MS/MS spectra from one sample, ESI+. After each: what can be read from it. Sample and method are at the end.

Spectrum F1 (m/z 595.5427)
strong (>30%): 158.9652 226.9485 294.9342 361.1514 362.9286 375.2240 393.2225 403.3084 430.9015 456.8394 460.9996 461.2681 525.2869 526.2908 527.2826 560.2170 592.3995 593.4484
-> Best ion formula, uncertain: C36H71N2O4+. Another ion of the same compound would help confirm this. Elutes at 11.7 min.

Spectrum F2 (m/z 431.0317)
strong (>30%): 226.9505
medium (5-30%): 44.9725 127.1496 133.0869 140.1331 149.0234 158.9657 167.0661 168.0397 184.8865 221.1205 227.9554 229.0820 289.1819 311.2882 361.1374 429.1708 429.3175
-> Reads as inorganic or metal-containing ion. A better scan would help confirm this. Elutes at 11.1 min.

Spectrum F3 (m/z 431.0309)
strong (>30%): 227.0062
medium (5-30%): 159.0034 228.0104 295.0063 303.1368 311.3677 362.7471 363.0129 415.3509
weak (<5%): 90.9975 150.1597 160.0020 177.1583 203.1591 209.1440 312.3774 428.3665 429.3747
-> Reads as inorganic or metal-containing ion. A better scan would help confirm this. Elutes at 12.5 min.

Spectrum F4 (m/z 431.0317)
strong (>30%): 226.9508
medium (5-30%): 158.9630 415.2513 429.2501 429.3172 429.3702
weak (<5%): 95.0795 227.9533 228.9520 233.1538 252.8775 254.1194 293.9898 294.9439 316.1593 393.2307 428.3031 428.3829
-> Reads as inorganic or metal-containing ion. A better scan would help confirm this. Elutes at 11.9 min.

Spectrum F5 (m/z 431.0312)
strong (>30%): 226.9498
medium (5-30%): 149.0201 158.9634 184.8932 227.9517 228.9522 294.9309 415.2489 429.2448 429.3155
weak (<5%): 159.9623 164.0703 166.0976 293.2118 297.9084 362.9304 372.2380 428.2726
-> Reads as inorganic or metal-containing ion. Elutes at 10.9 min.

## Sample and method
Source: Cyanobacteria
Instrument: maXis
Study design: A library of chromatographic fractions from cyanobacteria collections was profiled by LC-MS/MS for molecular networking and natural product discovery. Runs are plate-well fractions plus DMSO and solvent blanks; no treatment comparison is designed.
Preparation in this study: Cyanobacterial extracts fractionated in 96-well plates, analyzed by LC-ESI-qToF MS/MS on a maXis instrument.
Method: LC-ESI-qToF MS/MS, maXis
Study: Cyanobacteria
